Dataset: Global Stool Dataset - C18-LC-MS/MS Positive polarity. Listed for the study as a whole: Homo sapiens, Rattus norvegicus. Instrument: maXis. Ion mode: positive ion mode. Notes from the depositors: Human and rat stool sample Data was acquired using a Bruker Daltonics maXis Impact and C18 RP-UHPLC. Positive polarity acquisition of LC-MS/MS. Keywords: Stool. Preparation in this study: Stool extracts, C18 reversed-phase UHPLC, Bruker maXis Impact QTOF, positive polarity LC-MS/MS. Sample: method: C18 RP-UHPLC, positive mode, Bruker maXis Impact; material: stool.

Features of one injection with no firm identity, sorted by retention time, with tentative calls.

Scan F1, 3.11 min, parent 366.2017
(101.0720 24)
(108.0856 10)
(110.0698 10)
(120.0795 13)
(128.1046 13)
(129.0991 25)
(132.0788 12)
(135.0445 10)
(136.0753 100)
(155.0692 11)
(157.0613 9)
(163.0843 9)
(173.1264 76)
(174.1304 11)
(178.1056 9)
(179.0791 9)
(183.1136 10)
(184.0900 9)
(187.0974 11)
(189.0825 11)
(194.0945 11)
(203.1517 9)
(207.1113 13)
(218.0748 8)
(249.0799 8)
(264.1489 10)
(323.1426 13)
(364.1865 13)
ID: Tentative composition C18H28N3O5+. Confidence 0.57.
Fragment ions: 264.1489 C17H18N3+; 207.1113 C11H15N2O2+; 194.0945 C11H14O3+•; 187.0974 C9H15O4+; 183.1136 C9H15N2O2+; 157.0613 C6H9N2O3+; 155.0692 C8H11O3+; 136.0753 C8H10NO+; 135.0445 C8H7O2+; 120.0795 C8H10N+; 101.0720 C4H9N2O+

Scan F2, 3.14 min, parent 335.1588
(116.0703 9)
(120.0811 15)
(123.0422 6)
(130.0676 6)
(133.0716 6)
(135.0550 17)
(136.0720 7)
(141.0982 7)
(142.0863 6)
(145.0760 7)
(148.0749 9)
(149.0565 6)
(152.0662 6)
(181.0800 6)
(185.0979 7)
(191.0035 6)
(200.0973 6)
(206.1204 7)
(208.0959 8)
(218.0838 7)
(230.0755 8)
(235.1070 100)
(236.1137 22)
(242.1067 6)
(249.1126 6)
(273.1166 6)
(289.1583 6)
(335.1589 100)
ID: Tentative composition C17H23N2O5+. This scan alone may not settle the call. Confidence 0.72.
Fragment ions: 335.1589 C17H23N2O5+ precursor; 249.1126 C14H17O4+ (C3H6N2O lost); 236.1137 C12H16N2O3+•; 235.1070 C12H15N2O3+; 208.0959 C11H14NO3+; 149.0565 C4H9N2O4+; 148.0749 C9H10NO+; 145.0760 C9H9N2+; 142.0863 C7H12NO2+; 135.0550 C7H7N2O+; 120.0811 C8H10N+; 116.0703 C5H10NO2+

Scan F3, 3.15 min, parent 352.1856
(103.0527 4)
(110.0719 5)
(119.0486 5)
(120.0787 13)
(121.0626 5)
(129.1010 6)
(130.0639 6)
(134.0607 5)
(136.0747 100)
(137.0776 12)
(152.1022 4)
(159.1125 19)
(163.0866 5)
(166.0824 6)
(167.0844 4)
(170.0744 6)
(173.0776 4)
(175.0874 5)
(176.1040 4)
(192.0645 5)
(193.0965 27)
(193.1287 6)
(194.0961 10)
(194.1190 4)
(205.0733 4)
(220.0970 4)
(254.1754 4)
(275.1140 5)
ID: Tentative composition C17H26N3O5+. Confidence 0.55.
Fragment ions: 254.1754 C14H24NO3+ (C3H2N2O2 lost); 194.0961 C14H12N+; 193.0965 C10H13N2O2+; 192.0645 C10H10NO3+; 175.0874 C10H11N2O+; 166.0824 C4H12N3O4+; 163.0866 C9H11N2O+; 159.1125 C7H15N2O2+; 152.1022 C4H14N3O3+; 136.0747 C8H10NO+; 134.0607 C8H8NO+; 130.0639 C9H8N+; 129.1010 C6H13N2O+; 119.0486 C8H7O+; 110.0719 C5H8N3+
Chance of each structure for C17H25N3O5 [M+H]+: 0.14 Tyr-Ala-Val, CC(NC(=O)C(N)Cc1ccc(O)cc1)C(=O)NC(C(=O)O)C(C)C; 0.07 Gly-Tyr-Ile, CCC(C)C(NC(=O)C(Cc1ccc(O)cc1)NC(=O)CN)C(=O)O; 0.07 Gly-Tyr-Leu, CC(C)CC(NC(=O)C(Cc1ccc(O)cc1)NC(=O)CN)C(=O)O; 0.06 Ala-Tyr-Val, CC(N)C(=O)NC(Cc1ccc(O)cc1)C(=O)NC(C(=O)O)C(C)C; 0.04 Tyr-Gly-Leu, CC(C)CC(NC(=O)CNC(=O)C(N)Cc1ccc(O)cc1)C(=O)O; 0.62 not listed

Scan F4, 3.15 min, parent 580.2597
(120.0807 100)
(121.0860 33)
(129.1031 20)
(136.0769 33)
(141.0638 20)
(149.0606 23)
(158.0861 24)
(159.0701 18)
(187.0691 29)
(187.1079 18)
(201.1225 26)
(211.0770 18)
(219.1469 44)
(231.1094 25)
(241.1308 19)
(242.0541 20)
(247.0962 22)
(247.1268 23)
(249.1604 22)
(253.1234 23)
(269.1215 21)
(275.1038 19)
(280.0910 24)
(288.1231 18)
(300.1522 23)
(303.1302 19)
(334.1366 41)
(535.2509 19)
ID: Low-mass fragments fit 129.1031 C6H13N2O+, 120.0807 C8H10N+. Commonly read as 120.0807 (phenylalanine immonium), though other structures fit.

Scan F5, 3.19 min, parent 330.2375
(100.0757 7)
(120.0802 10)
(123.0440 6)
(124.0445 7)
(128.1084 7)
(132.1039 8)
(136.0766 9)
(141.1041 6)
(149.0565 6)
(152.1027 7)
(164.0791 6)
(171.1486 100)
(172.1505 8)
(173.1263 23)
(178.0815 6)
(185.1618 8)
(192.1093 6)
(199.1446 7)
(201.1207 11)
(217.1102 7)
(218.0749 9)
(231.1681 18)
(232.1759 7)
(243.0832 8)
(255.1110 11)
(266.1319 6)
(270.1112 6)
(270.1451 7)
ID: Ion C16H32N3O4+, likely [M+H]+ of C16H31N3O4; structure open. Confidence 0.78.
Fragment ions: 199.1446 C10H19N2O2+; 178.0815 C5H12N3O4+; 171.1486 C9H19N2O+; 152.1027 C4H14N3O3+; 149.0565 C4H9N2O4+; 136.0766 C8H10NO+; 123.0440 C7H7O2+; 120.0802 C8H10N+; 100.0757 C5H10NO+
Chance of each structure for C16H31N3O4 [M+H]+: 0.39 Val-Val-Ile, CCC(C)C(NC(=O)C(NC(=O)C(N)C(C)C)C(C)C)C(=O)O; 0.05 COC(=O)C(NC(=O)C(NC(=O)C(N)C(C)C)C(C)C)C(C)C; 0.04 Val-Val-Leu, CC(C)CC(NC(=O)C(NC(=O)C(N)C(C)C)C(C)C)C(=O)O; 0.52 not listed

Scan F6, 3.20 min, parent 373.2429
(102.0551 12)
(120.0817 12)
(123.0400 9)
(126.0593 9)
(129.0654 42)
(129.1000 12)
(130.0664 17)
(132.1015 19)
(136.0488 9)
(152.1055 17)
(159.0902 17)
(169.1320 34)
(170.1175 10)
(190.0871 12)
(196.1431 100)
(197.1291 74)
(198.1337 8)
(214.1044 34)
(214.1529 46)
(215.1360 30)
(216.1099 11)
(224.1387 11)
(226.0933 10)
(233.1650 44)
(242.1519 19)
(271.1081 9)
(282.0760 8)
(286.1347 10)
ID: Ion C17H33N4O5+, likely [M+H]+ of C17H32N4O5; structure open. This scan alone may not settle the call. Confidence 0.81.
Fragment ions: 233.1650 C14H21N2O+; 224.1387 C11H18N3O2+; 214.1044 C8H14N4O3+•; 197.1291 C10H17N2O2+; 196.1431 C10H18N3O+; 190.0871 C11H12NO2+; 170.1175 C9H16NO2+; 159.0902 C10H11N2+; 132.1015 C6H14NO2+; 129.0654 C5H9N2O2+; 123.0400 C2H7N2O4+; 120.0817 C8H10N+; 102.0551 C4H8NO2+

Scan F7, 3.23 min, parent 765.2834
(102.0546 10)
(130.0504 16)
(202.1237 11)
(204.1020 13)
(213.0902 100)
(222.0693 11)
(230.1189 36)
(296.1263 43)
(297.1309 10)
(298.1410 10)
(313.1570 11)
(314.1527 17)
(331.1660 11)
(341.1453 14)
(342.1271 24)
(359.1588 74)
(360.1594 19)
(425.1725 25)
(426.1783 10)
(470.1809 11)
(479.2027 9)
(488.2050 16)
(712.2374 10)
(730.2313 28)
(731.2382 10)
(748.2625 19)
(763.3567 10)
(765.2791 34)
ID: [M+H]+ of C34H44N4O16; a weak lead is NCc1cc(COc2ccc(CCNC(=O)CCC(NC(=O)CCC(NC(=O)C(O)CC(C(=O)O)C(CCC(=O)O)C(=O)O)C(=O)O)C(=O)O)cc2)co1 or something close to it. Confidence 0.51.
Fragment ions: 765.2791 C34H45N4O16+ precursor; 731.2382 C33H39N4O15+ (CH6O lost); 712.2374 C34H38N3O14+ (2 H2O + NH3 lost); 359.1588 C19H23N2O5+; 331.1660 C18H23N2O4+; 314.1527 C22H20NO+; 313.1570 C23H21O+; 230.1189 C14H16NO2+; 213.0902 C14H13O2+; 204.1020 C12H14NO2+; 202.1237 C13H16NO+; 130.0504 C5H8NO3+; 102.0546 C4H8NO2+
Chance of each structure for C34H44N4O16 [M+H]+: 0.12 NCc1cc(COc2ccc(CCNC(=O)CCC(NC(=O)CCC(NC(=O)C(O)CC(C(=O)O)C(CCC(=O)O)C(=O)O)C(=O)O)C(=O)O)cc2)co1; 0.88 not listed

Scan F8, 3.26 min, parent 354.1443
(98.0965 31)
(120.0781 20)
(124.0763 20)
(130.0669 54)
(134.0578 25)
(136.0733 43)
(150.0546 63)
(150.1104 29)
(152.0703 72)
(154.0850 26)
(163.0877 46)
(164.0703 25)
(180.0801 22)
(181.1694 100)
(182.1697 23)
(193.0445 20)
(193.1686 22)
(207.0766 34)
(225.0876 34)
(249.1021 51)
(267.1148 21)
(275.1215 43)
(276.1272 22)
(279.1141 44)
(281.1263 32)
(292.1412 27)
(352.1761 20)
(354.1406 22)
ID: Ion C19H20N3O4+, likely [M+H]+ of C19H19N3O4; structure open. This scan alone may not settle the call. Confidence 0.82.
Fragment ions: 354.1406 C19H20N3O4+ precursor; 281.1263 C17H17N2O2+ (C2H3NO2 lost); 279.1141 C17H15N2O2+ (C2H5NO2 lost); 276.1272 C18H16N2O+•; 249.1021 C16H13N2O+; 225.0876 C10H13N2O4+; 207.0766 C10H11N2O3+; 180.0801 C13H10N+; 164.0703 C9H10NO2+; 154.0850 C8H12NO2+; 152.0703 C8H10NO2+; 150.0546 C8H8NO2+; 124.0763 C7H10NO+; 98.0965 C6H12N+
Chance of each structure for C19H19N3O4 [M+H]+: 0.37 Cc1ncc(CO)c(C2NC(C(=O)O)Cc3c2[nH]c2ccccc32)c1O; 0.07 Cc1ncc(CO)c(C=NC(Cc2c[nH]c3ccccc23)C(=O)O)c1O; 0.03 O=C(O)C1=CC(=CC=NC(Cc2c[nH]c3ccccc23)C(=O)O)CCN1; 0.53 not listed
